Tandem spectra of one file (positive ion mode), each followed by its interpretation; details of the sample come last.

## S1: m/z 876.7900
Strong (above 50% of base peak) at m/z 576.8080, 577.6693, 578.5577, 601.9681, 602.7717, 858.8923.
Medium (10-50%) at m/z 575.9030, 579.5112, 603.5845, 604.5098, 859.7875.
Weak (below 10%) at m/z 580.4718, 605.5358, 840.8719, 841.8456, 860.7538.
Tentative composition C55H104NO6+. What was isolated is the M+2 isotope of that ion. tR 1663 s.

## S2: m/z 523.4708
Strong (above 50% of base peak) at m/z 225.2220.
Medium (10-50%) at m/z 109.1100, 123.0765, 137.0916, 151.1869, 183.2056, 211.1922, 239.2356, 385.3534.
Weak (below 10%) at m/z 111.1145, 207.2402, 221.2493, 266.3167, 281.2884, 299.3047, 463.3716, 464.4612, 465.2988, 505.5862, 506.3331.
Ion formula C33H63O4+; adduct and structure open. A better scan would help confirm this. tR 1663 s.

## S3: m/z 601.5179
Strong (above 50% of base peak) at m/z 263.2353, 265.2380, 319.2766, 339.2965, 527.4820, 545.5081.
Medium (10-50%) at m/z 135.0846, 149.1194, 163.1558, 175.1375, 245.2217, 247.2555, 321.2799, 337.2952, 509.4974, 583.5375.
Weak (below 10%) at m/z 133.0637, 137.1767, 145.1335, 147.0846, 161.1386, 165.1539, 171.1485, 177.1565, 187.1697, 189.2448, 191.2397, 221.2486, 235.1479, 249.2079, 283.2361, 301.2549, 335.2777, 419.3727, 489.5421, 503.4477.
Fragments: 527.4820 C36H63O2+, 503.4477 C33H59O3+, 235.1479 C18H19+. Tentative composition C39H69O4+. Much of the strong signal is not assigned to this ion. tR 1665 s.

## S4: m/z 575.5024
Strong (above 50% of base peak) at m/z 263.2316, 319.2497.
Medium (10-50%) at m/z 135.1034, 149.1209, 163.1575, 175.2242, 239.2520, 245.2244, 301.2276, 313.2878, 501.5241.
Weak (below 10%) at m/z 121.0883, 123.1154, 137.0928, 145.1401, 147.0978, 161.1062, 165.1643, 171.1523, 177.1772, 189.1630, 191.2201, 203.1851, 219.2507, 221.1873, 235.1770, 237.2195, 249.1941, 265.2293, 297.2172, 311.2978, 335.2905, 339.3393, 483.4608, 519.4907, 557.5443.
Tentative composition C37H67O4+. Much of the strong signal is not assigned to this ion. tR 1665 s.

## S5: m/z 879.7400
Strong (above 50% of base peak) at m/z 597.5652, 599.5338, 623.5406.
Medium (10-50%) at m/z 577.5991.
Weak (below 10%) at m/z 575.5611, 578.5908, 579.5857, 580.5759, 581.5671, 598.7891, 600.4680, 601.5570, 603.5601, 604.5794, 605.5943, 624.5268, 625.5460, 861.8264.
Tentative composition C55H100NaO6+. A better scan would help confirm this. tR 1669 s.

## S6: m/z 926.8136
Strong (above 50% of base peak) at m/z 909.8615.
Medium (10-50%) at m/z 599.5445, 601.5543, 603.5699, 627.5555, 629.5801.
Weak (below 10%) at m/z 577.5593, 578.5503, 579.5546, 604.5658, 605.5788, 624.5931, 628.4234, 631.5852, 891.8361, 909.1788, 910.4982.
Tentative composition C59H108NO6+. A better scan would help confirm this. tR 1669 s.

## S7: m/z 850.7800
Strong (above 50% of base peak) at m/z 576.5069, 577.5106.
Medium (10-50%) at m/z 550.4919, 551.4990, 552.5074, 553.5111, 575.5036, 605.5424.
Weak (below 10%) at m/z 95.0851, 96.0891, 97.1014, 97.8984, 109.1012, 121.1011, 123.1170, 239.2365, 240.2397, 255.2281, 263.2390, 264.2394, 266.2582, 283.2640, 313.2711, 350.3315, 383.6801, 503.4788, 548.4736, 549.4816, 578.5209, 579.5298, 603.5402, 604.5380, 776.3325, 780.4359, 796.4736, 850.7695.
Tentative composition C53H102NO6+. What was isolated is the M+2 isotope of that ion. tR 1670 s.

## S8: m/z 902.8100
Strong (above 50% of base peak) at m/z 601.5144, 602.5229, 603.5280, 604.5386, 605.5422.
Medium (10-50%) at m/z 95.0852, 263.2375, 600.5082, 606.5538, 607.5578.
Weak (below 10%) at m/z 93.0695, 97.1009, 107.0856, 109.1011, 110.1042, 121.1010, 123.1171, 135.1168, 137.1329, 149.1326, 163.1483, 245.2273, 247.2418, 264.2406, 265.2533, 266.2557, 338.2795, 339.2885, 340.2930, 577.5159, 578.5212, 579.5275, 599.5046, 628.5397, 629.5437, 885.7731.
Tentative composition C57H106NO6+. What was isolated is the M+2 isotope of that ion. tR 1675 s.

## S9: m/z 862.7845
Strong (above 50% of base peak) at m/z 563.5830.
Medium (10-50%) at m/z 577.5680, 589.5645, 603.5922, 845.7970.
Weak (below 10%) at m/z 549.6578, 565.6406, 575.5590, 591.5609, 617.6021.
Tentative composition C54H104NO6+. A better scan would help confirm this. tR 1678 s.

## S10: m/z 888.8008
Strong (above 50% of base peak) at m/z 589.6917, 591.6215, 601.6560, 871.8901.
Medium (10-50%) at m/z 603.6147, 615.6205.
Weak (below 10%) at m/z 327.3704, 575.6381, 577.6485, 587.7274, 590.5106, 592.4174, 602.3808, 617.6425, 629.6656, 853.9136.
Tentative composition C56H106NO6+. tR 1679 s.

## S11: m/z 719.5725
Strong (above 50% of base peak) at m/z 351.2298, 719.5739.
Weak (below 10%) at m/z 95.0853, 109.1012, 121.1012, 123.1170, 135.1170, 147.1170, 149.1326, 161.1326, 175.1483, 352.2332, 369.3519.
Likely the lipid CE 22:6 (C49H76O2, [M+Na]+). (p = 0.79). tR 1680 s.

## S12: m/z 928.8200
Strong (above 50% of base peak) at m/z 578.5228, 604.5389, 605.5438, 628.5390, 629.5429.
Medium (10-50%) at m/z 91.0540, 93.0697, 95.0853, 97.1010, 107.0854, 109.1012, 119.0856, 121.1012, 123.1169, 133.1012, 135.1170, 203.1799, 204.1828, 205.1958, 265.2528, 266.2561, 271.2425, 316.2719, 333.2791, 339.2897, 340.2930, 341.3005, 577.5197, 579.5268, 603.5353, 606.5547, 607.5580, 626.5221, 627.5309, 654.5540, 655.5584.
Ion formula C59H108NO6+; adduct and structure open. What was isolated is the M+2 isotope of that ion. tR 1684 s.

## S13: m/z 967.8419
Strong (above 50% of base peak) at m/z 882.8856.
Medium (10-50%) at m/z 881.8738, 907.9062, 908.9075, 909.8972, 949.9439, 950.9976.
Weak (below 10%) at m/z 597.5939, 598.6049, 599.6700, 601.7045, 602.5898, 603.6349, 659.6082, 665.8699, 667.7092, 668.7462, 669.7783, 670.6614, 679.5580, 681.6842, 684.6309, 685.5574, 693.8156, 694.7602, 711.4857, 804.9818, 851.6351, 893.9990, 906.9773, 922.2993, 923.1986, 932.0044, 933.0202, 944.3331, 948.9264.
Tentative composition C61H111N2O6+. Another ion of the same compound would help confirm this. Much of the strong signal is not assigned to this ion. tR 1687 s.

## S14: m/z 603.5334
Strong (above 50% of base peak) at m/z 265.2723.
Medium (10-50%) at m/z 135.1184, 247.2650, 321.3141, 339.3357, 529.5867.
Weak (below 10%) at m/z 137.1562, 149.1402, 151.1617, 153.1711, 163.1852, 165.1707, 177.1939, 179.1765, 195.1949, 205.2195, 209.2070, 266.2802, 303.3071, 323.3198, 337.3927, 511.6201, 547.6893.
Tentative composition C39H71O4+. A better scan would help confirm this. Much of the strong signal is not assigned to this ion. tR 1691 s.

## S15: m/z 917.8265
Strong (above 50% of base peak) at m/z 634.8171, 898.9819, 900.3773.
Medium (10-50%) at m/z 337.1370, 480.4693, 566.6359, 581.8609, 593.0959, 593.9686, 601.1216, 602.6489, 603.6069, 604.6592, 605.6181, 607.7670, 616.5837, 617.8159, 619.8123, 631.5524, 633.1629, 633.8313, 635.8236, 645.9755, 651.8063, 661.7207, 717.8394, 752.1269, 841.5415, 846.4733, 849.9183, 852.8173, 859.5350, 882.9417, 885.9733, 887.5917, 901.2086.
Tentative composition C57H109N2O6+. A better scan would help confirm this. tR 1693 s.

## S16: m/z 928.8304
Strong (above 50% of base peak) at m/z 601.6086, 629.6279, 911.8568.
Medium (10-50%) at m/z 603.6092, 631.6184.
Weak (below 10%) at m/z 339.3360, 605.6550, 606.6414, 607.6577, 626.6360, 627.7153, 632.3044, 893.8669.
Ion formula C59H110NO6+; adduct and structure open. A better scan would help confirm this. tR 1695 s.

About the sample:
Source: Homo sapiens
Acquired on: LTQ Velos ETD
Sample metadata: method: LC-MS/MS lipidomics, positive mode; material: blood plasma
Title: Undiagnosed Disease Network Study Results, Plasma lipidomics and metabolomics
